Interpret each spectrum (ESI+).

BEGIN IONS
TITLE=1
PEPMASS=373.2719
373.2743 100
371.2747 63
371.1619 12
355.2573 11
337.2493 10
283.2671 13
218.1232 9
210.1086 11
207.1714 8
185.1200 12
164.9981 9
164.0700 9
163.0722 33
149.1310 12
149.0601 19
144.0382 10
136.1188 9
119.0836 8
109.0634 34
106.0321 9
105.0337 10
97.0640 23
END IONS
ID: The ion is C24H37O3+. A better scan would help confirm this. Observed at 5.8 min.

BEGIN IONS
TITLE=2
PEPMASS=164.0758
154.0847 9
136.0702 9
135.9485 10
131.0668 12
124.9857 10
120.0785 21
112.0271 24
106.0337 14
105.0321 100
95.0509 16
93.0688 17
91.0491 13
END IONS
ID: Best ion formula, uncertain: C8H12NaO2+. What was isolated is the M+1 isotope of that ion. Observed at 0.6 min.

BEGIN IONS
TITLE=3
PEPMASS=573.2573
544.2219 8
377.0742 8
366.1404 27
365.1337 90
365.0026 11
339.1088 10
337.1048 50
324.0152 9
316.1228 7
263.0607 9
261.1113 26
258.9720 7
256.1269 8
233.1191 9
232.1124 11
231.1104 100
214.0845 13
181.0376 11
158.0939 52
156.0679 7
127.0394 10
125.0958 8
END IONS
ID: Fragments with one fitting formula: 127.0394 C6H7O3+, 125.0958 C8H13O+. No formula scored well. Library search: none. Observed at 1.7 min.

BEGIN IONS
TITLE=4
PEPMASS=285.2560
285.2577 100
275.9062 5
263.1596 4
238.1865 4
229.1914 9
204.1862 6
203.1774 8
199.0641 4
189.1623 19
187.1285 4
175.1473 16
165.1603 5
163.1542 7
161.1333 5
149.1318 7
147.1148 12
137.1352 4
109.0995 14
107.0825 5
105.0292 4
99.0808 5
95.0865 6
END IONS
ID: Best ion formula, uncertain: C21H33+. Observed at 5.4 min.

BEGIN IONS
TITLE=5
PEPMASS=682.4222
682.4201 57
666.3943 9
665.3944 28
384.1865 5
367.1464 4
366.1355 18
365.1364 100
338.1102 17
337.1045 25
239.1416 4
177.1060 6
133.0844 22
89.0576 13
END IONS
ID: Best ion formula, uncertain: C29H64NO16+. A better scan would help confirm this. Observed at 2.8 min.

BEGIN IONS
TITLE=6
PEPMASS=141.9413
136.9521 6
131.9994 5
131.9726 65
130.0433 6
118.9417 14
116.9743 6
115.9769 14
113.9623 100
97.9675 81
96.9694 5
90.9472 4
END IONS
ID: Reads as inorganic or metal-containing ion. (p = 0.80). Observed at 11.3 min.

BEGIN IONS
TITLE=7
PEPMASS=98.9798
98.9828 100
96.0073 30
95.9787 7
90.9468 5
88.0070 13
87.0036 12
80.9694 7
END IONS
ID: Losses from the precursor: H2O to 80.9694. No formula scored well. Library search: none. Observed at 12.3 min.

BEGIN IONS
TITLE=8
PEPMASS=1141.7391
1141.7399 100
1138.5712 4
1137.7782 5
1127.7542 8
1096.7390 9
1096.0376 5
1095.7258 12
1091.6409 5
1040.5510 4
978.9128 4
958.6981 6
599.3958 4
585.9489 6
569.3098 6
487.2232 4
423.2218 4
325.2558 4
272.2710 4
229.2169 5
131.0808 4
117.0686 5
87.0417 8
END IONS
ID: Losses from the precursor: CH2O2 to 1095.7258. Fragments with one fitting formula: 131.0808 C5H11N2O2+, 117.0686 C9H9+. No formula scored well. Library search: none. Observed at 7.8 min.

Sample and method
Species: Homo sapiens
Instrument: maXis
Preparation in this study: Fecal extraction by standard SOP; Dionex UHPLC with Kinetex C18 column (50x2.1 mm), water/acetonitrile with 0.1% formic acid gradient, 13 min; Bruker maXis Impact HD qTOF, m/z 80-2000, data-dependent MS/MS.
Material: feces
Title: Danone fermentation study
Keywords: fecal, fermentation, fermented foods
MassIVE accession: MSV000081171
